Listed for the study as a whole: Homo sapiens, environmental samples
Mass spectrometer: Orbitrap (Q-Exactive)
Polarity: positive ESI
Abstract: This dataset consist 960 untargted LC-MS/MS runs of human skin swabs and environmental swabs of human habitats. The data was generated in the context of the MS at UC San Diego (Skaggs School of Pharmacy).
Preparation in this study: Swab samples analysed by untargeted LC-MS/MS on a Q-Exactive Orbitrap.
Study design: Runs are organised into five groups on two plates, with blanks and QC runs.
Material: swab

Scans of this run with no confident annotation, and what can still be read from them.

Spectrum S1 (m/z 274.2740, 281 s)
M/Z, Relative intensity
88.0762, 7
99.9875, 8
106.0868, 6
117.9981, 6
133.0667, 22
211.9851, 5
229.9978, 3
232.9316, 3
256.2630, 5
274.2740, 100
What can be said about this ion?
The ion is C16H36NO2+.

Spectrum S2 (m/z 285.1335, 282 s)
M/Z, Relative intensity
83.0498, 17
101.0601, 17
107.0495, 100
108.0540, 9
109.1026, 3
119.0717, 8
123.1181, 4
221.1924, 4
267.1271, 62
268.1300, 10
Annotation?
Tentative composition C14H21O6+. This ion alone may not settle the call.
Assigned peaks: 83.0498: C5H7O+; 101.0601: C5H9O2+; 107.0495: C7H7O+

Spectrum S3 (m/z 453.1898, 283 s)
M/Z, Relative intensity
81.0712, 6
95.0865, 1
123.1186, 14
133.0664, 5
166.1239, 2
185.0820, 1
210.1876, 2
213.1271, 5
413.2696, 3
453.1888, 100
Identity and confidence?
Low-mass fragments fit 166.1239 C10H16NO+, 95.0865 C7H11+. Formula: undetermined. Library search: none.

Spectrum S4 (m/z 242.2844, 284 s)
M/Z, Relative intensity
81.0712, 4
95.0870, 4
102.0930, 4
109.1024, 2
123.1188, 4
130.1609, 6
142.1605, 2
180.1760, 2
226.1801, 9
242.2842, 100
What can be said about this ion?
Tentative composition C16H36N+.

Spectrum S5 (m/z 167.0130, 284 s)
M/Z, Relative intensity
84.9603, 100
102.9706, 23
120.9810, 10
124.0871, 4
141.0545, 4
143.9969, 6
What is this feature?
Reads as inorganic or metal-containing ion.

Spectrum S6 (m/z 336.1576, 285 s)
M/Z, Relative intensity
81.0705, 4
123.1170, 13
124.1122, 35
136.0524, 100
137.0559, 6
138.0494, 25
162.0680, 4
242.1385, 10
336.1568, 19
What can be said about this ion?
Tentative composition C15H27ClNO5+.
Chance of each structure for C15H26ClNO5 [M+H]+: CC1(C)CC(OC(=O)CCC(=O)O)CC(C)(C)N1OCCCl (in silico) (0.15); none of these (0.85)
Assigned peaks: 81.0705: C6H9+; 124.1122: C8H14N+; 136.0524: C5H11ClNO+; 242.1385: C12H20NO4+ (C3H7ClO lost); 336.1568: C15H27ClNO5+ (precursor)

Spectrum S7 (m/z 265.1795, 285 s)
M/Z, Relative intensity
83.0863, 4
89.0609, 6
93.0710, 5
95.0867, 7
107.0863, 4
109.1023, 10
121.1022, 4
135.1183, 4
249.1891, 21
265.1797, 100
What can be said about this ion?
Tentative composition C16H25O3+.
Chance of each structure for C16H24O3 [M+H]+: COC1C=C(CCC2(C)C(C)=CCCC2C)C(=O)O1 (0.12); C=C(C)C(C)CC(O)C(C)=CCCC1=CC(=O)OC1 (0.08); C=C1OC(=O)OC1(C)CCC=C(C)CCC=C(C)C (0.04); none of these (0.76)
Assigned peaks: 83.0863: C6H11+; 93.0710: C7H9+; 95.0867: C7H11+; 107.0863: C8H11+; 109.1023: C8H13+; 121.1022: C9H13+; 135.1183: C10H15+; 265.1797: C16H25O3+ (precursor)

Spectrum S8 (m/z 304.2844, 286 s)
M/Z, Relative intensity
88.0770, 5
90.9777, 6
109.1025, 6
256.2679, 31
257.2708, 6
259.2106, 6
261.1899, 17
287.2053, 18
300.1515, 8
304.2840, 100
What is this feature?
The ion is C17H38NO3+. This scan alone may not settle the call.
